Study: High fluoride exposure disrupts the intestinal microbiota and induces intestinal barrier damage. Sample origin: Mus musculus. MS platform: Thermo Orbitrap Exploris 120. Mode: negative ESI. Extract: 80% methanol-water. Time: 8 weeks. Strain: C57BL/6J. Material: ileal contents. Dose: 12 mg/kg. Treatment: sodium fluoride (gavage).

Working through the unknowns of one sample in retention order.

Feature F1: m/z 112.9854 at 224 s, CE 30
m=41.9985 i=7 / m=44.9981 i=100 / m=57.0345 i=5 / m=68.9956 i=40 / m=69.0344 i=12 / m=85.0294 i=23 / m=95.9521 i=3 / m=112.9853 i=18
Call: Ion C2F3O2-, likely [M-H]- of C2HF3O2; structure open.

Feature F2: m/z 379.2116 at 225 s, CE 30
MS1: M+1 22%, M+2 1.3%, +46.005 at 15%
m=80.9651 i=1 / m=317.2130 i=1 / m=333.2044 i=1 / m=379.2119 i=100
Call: Ion formula C21H31O6-; adduct and structure open.

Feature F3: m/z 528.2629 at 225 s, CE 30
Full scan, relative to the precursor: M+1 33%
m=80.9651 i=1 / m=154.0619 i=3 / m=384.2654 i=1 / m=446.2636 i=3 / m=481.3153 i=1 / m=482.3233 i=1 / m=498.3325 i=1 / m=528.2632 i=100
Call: Tentative composition C26H42NO8S-. This scan alone may not settle the call.

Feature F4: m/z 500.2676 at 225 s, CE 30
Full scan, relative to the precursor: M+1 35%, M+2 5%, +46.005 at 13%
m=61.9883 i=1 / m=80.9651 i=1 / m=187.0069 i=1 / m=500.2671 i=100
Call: Tentative composition C25H42NO7S-. This scan alone may not settle the call. (p = 0.73).
Peaks: 500.2671 precursor; 187.0069 C7H7O4S-; 80.9651 HO3S-

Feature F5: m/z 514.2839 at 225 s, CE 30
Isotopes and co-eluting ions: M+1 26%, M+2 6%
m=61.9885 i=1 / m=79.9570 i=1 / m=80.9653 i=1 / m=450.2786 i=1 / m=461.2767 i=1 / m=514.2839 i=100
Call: Tentative composition C26H44NO7S-. This scan alone may not settle the call. (p = 0.85).
Peaks: 514.2839 precursor; 461.2767 C26H39NO6-•; 80.9653 HO3S-

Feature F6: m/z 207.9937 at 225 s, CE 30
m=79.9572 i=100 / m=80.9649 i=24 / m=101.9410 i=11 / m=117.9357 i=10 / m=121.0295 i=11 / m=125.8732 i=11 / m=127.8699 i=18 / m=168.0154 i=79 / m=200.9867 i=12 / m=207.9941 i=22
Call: Reads as inorganic or metal-containing ion. (p = 0.80)

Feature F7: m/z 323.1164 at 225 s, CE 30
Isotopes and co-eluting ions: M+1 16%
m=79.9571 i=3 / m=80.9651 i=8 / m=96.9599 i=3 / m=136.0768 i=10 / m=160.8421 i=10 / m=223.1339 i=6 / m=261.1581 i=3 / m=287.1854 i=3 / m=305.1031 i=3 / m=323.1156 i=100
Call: Ion formula C13H23O7S-; adduct and structure open. This scan alone may not settle the call.

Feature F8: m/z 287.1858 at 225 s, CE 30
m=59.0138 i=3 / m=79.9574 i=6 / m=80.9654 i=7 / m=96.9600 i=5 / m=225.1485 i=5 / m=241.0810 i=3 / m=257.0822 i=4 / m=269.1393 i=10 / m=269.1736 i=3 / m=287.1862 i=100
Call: Tentative composition C15H27O5-. The spectrum may be mixed.

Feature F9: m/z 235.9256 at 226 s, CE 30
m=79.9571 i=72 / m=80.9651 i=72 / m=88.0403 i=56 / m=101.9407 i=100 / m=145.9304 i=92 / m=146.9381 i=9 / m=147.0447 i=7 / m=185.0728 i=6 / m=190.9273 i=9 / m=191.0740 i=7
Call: Reads as inorganic or metal-containing ion. (p = 0.80)

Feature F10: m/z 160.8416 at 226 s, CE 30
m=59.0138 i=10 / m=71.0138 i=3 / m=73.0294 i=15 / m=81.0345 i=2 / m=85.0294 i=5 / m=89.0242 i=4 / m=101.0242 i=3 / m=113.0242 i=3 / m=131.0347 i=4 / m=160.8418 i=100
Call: Unknown.

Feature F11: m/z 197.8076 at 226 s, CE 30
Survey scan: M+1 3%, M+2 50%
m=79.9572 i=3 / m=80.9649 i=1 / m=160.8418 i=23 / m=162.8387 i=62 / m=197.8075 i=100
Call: Reads as inorganic or metal-containing ion. This scan alone may not settle the call. (p = 0.78)

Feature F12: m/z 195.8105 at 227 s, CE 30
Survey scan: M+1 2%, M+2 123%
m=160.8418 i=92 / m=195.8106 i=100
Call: Reads as inorganic or metal-containing ion. This scan alone may not settle the call. (p = 0.73)

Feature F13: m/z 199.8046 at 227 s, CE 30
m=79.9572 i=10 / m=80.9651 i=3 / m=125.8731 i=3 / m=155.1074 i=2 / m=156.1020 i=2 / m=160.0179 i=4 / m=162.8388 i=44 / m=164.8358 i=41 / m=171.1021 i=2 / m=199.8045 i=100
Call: Reads as inorganic or metal-containing ion. (p = 0.80)

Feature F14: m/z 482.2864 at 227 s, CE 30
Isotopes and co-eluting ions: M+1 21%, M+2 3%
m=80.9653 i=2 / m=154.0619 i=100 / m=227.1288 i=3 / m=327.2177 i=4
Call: Tentative composition C24H40N3O7-. (p = 0.53).
Peaks: 154.0619 C6H8N3O2-

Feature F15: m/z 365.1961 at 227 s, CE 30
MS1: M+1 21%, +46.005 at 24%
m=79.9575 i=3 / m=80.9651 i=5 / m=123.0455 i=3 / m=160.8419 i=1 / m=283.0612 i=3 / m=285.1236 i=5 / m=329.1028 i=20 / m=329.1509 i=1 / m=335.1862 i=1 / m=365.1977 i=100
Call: Tentative composition C20H29O6-. This ion alone may not settle the call.

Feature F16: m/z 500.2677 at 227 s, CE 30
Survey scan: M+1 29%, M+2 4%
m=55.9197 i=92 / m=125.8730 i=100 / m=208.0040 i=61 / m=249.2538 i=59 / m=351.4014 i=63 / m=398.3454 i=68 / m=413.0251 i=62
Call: Tentative composition C25H42NO7S-. This scan alone may not settle the call. Some main peaks are unassigned, so the spectrum may be mixed.

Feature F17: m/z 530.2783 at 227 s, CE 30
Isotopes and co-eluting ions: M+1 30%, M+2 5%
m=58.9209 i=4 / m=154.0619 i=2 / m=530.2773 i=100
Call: Tentative composition C26H44NO8S-. This scan alone may not settle the call.

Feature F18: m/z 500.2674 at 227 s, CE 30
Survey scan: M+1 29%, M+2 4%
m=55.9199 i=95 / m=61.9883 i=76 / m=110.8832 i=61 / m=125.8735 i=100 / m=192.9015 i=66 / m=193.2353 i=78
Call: Tentative composition C25H42NO7S-. This scan alone may not settle the call. Some main peaks are unassigned, so the spectrum may be mixed.

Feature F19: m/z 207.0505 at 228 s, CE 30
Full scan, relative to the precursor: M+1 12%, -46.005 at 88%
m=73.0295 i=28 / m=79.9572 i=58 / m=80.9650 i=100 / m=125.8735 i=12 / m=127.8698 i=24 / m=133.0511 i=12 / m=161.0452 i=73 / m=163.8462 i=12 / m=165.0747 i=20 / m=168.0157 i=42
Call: Ion formula C7H11O7-; adduct and structure open. Some main peaks are unassigned, so the spectrum may be mixed.

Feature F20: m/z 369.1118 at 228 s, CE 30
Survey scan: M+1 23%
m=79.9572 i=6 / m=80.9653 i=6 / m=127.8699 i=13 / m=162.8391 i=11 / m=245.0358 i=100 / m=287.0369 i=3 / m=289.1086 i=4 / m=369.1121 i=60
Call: Tentative formulas, best first: C16H21N2O6S- (score 0.22, explains 58%); C19H18ClN4O2- (score 0.21, explains 48%).

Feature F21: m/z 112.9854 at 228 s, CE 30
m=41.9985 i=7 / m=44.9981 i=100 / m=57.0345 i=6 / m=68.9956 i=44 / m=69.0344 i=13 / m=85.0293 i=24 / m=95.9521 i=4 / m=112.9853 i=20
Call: Ion C2F3O2-, likely [M-H]- of C2HF3O2; structure open.

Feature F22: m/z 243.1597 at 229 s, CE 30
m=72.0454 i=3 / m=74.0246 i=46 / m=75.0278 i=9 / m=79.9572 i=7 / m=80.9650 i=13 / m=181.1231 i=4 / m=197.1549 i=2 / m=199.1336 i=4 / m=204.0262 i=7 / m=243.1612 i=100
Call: Tentative composition C13H23O4-. The spectrum may be mixed.

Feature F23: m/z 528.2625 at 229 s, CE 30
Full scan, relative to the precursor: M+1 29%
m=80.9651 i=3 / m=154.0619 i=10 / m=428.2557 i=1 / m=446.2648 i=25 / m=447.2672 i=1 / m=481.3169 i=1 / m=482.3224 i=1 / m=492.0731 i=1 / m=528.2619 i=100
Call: Tentative composition C26H42NO8S-. This scan alone may not settle the call.

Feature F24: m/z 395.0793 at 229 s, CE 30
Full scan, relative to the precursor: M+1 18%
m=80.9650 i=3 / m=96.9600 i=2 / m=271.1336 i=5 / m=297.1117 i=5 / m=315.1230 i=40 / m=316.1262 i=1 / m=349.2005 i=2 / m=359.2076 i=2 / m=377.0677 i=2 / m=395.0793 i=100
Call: Ion C18H19O8S-, likely [M-H]- of C18H20O8S; structure open. (p = 0.79).
Peaks: 395.0793 precursor; 315.1230 C18H19O5- loss of SO3; 297.1117 C18H17O4- loss of H2O4S; 271.1336 C17H19O3- loss of CO5S; 96.9600 HO4S-; 80.9650 HO3S-

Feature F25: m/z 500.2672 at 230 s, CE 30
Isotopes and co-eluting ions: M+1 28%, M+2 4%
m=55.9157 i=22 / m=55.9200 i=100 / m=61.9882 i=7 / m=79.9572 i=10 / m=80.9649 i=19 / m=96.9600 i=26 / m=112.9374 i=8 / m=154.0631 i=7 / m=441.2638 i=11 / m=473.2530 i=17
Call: Tentative composition C25H42NO7S-. This scan alone may not settle the call. Some main peaks are unassigned, so the spectrum may be mixed.

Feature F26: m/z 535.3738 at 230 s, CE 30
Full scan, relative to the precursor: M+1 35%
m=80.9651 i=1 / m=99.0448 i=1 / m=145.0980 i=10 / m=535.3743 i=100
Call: [M-H]- of C30H52N2O6; a weak lead is Lys-CA, CC(CCC(=O)NC(CCCCN)C(=O)O)C1CCC2C3C(O)CC4CC(O)CCC4(C)C3CC(O)C12C or something close to it. (p = 0.54).
Candidates for C30H52N2O6 [M-H]-, with the chance of each: Lys-CA, CC(CCC(=O)NC(CCCCN)C(=O)O)C1CCC2C3C(O)CC4CC(O)CCC4(C)C3CC(O)C12C: 0.15; none of these: 0.85
Peaks: 535.3743 precursor; 145.0980 C6H13N2O2-; 99.0448 C5H7O2-

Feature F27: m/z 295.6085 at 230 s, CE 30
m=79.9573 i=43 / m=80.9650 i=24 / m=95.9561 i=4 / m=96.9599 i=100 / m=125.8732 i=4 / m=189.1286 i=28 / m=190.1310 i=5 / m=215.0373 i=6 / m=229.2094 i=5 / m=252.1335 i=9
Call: Reads as inorganic or metal-containing ion. (p = 0.65)

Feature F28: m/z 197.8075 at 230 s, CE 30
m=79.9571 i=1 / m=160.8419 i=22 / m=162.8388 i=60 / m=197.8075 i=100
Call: Reads as inorganic or metal-containing ion. This scan alone may not settle the call. (p = 0.78)

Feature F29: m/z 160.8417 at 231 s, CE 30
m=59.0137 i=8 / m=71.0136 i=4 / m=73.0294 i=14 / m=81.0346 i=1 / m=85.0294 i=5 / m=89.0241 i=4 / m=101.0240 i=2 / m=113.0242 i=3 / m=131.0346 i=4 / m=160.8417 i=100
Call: Not annotated.

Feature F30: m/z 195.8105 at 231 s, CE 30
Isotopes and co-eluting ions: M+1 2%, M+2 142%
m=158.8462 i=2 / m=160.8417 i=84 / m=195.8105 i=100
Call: Reads as inorganic or metal-containing ion. This scan alone may not settle the call. (p = 0.76)
